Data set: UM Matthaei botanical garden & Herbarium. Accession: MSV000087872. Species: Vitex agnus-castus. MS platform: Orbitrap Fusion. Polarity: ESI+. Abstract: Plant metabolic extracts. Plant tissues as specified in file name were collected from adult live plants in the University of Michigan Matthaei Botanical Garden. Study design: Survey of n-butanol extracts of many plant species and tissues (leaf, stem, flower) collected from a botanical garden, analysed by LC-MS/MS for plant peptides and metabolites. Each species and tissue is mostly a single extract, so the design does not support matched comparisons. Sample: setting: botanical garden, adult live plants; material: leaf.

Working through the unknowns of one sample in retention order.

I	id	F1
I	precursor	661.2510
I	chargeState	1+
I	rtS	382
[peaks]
661.249 | 43 C33H41O14+ precursor
619.240 | 100 C31H39O13+ loss of C2H2O
614.473 | 2
587.211 | 8 C30H35O12+ loss of C3H6O2
559.221 | 11 C29H35O11+
Interpretation: Ion formula probably C33H41O14+. A better scan would help confirm this. (p = 0.65)

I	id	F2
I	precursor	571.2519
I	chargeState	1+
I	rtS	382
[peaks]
571.250 | 100 C29H40NaO10+ precursor
497.178 | 16 C25H30NaO9+ loss of C4H10O
487.166 | 2
421.148 | 2
401.157 | 44 C20H26NaO7+
383.145 | 5
345.095 | 2
327.084 | 22 C16H16NaO6+
313.288 | 2
174.186 | 2
171.041 | 2 C9H8NaO2+
161.021 | 2 C7H6NaO3+
108.844 | 2
Interpretation: Ion formula probably C29H40NaO10+. (p = 0.68)

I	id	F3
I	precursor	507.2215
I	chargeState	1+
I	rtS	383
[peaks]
507.219 | 100 C24H36NaO10+ precursor
475.422 | 2
463.230 | 33 C23H36NaO8+ loss of CO2
355.172 | 2
289.053 | 69 C9H14NaO9+
287.036 | 10 C9H12NaO9+
245.063 | 8 C8H14NaO7+
243.046 | 3
193.162 | 2
179.071 | 3
163.039 | 2
153.055 | 2
121.101 | 3
Interpretation: Ion C24H36NaO10+, likely [M+Na]+ of C24H36O10; structure open. (p = 0.81)

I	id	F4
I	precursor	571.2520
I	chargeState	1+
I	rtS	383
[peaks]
571.249 | 100 C29H40NaO10+ precursor
497.178 | 15 C25H30NaO9+ loss of C4H10O
401.156 | 42 C20H26NaO7+
383.146 | 5 C20H24NaO6+
327.084 | 19 C16H16NaO6+
278.186 | 2
193.083 | 5 C9H14NaO3+
175.171 | 2
121.028 | 2 C7H5O2+
Interpretation: Ion formula probably C29H40NaO10+. (p = 0.68)

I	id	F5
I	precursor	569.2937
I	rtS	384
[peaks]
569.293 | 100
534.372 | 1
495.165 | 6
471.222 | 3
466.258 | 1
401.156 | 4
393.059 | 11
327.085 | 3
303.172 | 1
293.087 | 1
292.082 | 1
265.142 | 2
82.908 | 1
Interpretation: The ion is C27H46NaO11+. A better scan would help confirm this.

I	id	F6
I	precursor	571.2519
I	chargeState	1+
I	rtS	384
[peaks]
571.249 | 100 C29H40NaO10+ precursor
527.317 | 3
497.178 | 17 C25H30NaO9+ loss of C4H10O
401.157 | 40 C20H26NaO7+
383.146 | 3 C20H24NaO6+
345.093 | 6
327.083 | 24 C16H16NaO6+
244.200 | 2
65.972 | 2
56.058 | 1
Interpretation: Ion formula probably C29H40NaO10+. (p = 0.68)

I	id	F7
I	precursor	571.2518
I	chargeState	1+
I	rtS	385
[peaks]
571.249 | 100 C29H40NaO10+ precursor
497.177 | 18 C25H30NaO9+ loss of C4H10O
401.157 | 46 C20H26NaO7+
385.910 | 2
383.144 | 4
327.083 | 32 C16H16NaO6+
267.155 | 3
193.084 | 3 C9H14NaO3+
180.139 | 2
Interpretation: Ion formula probably C29H40NaO10+. (p = 0.68)

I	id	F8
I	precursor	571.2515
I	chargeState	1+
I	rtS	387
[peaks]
571.250 | 100 C29H40NaO10+ precursor
497.178 | 18 C25H30NaO9+ loss of C4H10O
473.880 | 2
450.761 | 2
422.107 | 2
401.156 | 28 C20H26NaO7+
383.146 | 6 C20H24NaO6+
345.094 | 10 C16H18NaO7+
327.084 | 32 C16H16NaO6+
267.157 | 2 C13H24NaO4+
259.085 | 5
251.282 | 2
211.093 | 2 C9H16NaO4+
193.083 | 3
171.042 | 2 C9H8NaO2+
169.947 | 2
131.049 | 2 C9H7O+
74.937 | 1
Interpretation: Ion formula probably C29H40NaO10+. (p = 0.68)

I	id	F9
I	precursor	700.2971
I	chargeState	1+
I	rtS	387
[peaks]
639.673 | 5
599.023 | 6
343.154 | 20 C20H23O5+
343.042 | 7
315.158 | 7 C19H23O4+
287.092 | 12 C16H15O5+
252.059 | 5
205.123 | 100 C13H17O2+
197.121 | 6
177.128 | 8 C12H17O+
166.950 | 5
149.060 | 66 C9H9O2+
121.065 | 84 C8H9O+
121.029 | 43 C7H5O2+
93.070 | 20 C7H9+
Interpretation: Ion C36H46NO13+, likely [M+NH4]+ of C36H42O13; structure open. Another ion of the same compound would help confirm this. (p = 0.85)

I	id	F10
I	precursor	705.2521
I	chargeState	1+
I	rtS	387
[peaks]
705.251 | 100 C36H42NaO13+ precursor
674.172 | 3
631.181 | 20 C32H32NaO12+ loss of C4H10O
511.023 | 3
401.157 | 66 C20H26NaO7+
388.172 | 3
383.147 | 6 C20H24NaO6+
345.094 | 19 C16H18NaO7+
343.078 | 3 C16H16NaO7+
327.084 | 60 C16H16NaO6+
311.073 | 5 C12H16NaO8+
245.113 | 3
199.110 | 4 C12H16NaO+
161.021 | 4 C7H6NaO3+
128.988 | 2
93.071 | 3 C7H9+
Interpretation: Ion C36H42NaO13+, likely [M+Na]+ of C36H42O13; structure open. (p = 0.90)

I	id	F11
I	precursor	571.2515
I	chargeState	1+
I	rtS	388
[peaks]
571.251 | 100 C29H40NaO10+ precursor
497.178 | 34 C25H30NaO9+ loss of C4H10O
433.218 | 3 C22H34NaO7+
401.156 | 26 C20H26NaO7+
345.094 | 6 C16H18NaO7+
327.084 | 35 C16H16NaO6+
322.146 | 2
294.983 | 3
267.158 | 4
171.041 | 6 C9H8NaO2+
121.028 | 2 C7H5O2+
96.862 | 2
89.988 | 2
Interpretation: Ion formula probably C29H40NaO10+. (p = 0.68)

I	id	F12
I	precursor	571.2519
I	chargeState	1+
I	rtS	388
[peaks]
571.249 | 100 C29H40NaO10+ precursor
563.296 | 4
497.178 | 42 C25H30NaO9+ loss of C4H10O
401.156 | 36 C20H26NaO7+
327.084 | 43 C16H16NaO6+
267.155 | 4
66.008 | 3
52.052 | 2
Interpretation: Ion formula probably C29H40NaO10+. (p = 0.68)

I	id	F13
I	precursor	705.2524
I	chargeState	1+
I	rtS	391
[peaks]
705.251 | 100 C36H42NaO13+ precursor
631.176 | 25
592.789 | 4
567.223 | 5
559.859 | 4
401.157 | 82 C20H26NaO7+
383.147 | 14 C20H24NaO6+
345.095 | 28 C16H18NaO7+
337.140 | 6 C19H22NaO4+
327.084 | 79 C16H16NaO6+
309.074 | 3 C16H14NaO5+
271.934 | 3
186.892 | 4
171.041 | 4 C9H8NaO2+
143.046 | 4
68.895 | 3
54.955 | 3
Interpretation: Ion C36H42NaO13+, likely [M+Na]+ of C36H42O13; structure open. (p = 0.90)

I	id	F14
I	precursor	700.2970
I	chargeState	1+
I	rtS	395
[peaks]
670.591 | 8
392.113 | 5 C22H18NO6+
374.726 | 5
343.157 | 10
315.159 | 13 C19H23O4+
287.090 | 10 C16H15O5+
205.122 | 58 C13H17O2+
186.017 | 5
177.126 | 7
149.060 | 46 C9H9O2+
131.049 | 7 C9H7O+
121.065 | 100 C8H9O+
121.029 | 39 C7H5O2+
113.943 | 4
105.070 | 6 C8H9+
93.070 | 19 C7H9+
82.920 | 6
79.055 | 7 C6H7+
62.997 | 4
Interpretation: Ion C36H46NO13+, likely [M+NH4]+ of C36H42O13; structure open. Another ion of the same compound would help confirm this. (p = 0.85)

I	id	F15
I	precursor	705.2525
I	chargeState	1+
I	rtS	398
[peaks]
705.252 | 38 C36H42NaO13+ precursor
700.630 | 4
631.178 | 29 C32H32NaO12+ loss of C4H10O
569.973 | 4
401.157 | 100 C20H26NaO7+
396.028 | 4
345.092 | 6 C25H13O2+
327.121 | 6 C17H20NaO5+
327.083 | 72 C16H16NaO6+
248.893 | 3
241.277 | 3
160.169 | 3
143.047 | 4
82.916 | 5
80.994 | 3
Interpretation: Ion C36H42NaO13+, likely [M+Na]+ of C36H42O13; structure open. (p = 0.89)
